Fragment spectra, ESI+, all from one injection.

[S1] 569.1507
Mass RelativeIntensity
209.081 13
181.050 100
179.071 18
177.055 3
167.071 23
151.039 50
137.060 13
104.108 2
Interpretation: Ion formula probably C25H29O15+. Estimated probability 0.84. RT 11.2 min.
Peaks: 209.081: C11H13O4+; 181.050: C9H9O4+; 179.071: C10H11O3+; 167.071: C9H11O3+; 151.039: C8H7O3+; 137.060: C8H9O2+

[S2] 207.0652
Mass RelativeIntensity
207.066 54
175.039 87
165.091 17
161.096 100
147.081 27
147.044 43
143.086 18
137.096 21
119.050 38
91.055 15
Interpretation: Composition C11H11O4+; not identified further. Estimated probability 1.00. RT 11.2 min.
Peaks: 207.066: C11H11O4+ precursor; 175.039: C10H7O3+ loss of CH4O; 147.044: C9H7O2+ loss of C2H4O2; 119.050: C8H7O+ loss of C3H4O3; 91.055: C7H7+

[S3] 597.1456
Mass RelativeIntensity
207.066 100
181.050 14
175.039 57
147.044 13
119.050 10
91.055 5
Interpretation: Ion formula probably C26H29O16+. Class: Organooxygen compounds. Estimated probability 0.79. RT 11.2 min.
Peaks: 207.066: C11H11O4+; 181.050: C9H9O4+; 175.039: C10H7O3+; 147.044: C9H7O2+; 119.050: C8H7O+; 91.055: C7H7+

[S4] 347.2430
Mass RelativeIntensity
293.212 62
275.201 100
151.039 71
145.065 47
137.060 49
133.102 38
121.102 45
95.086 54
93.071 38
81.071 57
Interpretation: Ion C18H35O6+, likely [M+H]+ of C18H34O6; structure open. This scan alone may not settle the call. Estimated probability 0.84. RT 11.2 min.
Peaks: 293.212: C18H29O3+ loss of 3 H2O; 275.201: C18H27O2+ loss of H8O4; 151.039: C8H7O3+; 145.065: C10H9O+; 137.060: C8H9O2+; 133.102: C10H13+; 121.102: C9H13+; 95.086: C7H11+; 93.071: C7H9+; 81.071: C6H9+

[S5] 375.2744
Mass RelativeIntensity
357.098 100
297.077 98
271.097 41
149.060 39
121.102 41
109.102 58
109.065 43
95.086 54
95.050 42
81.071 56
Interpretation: Small ions: 121.102 C9H13+, 109.102 C8H13+, 109.065 C7H9O+, 95.086 C7H11+, 95.050 C6H7O+, 81.071 C6H9+. Formula: undetermined. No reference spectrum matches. RT 11.2 min.

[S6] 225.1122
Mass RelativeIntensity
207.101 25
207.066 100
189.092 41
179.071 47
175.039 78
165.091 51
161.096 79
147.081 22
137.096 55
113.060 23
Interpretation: Composition C12H17O4+; not identified further. Estimated probability 0.99. RT 11.2 min.
Peaks: 189.092: C12H13O2+ loss of 2 H2O; 179.071: C10H11O3+ loss of C2H6O; 165.091: C10H13O2+ loss of C2H4O2; 161.096: C11H13O+ loss of CH2O2 + H2O; 147.081: C10H11O+ loss of C2H6O3; 137.096: C9H13O+ loss of C3H4O3; 113.060: C6H9O2+

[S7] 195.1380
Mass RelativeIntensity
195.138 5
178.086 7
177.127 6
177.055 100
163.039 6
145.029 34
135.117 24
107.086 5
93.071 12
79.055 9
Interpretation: Composition C12H19O2+; not identified further. Much of the strong signal is not assigned to this ion. RT 11.5 min.

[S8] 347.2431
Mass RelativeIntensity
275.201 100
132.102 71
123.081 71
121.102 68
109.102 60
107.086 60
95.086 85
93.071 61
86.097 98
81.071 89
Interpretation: Small ions: 121.102 C9H13+, 109.102 C8H13+, 107.086 C8H11+, 95.086 C7H11+, 93.071 C7H9+, 86.097 C5H12N+, 81.071 C6H9+. Formula: undetermined. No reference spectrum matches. RT 11.7 min.

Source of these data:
Source: Mus musculus
Mass spectrometer: Q-Exactive
Study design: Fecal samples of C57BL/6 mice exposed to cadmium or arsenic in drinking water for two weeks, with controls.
Sample metadata: strain: C57BL/6; method: nanoLC Q-Exactive positive DDA; material: feces; time: 2 weeks exposure; medium: drinking water
Study: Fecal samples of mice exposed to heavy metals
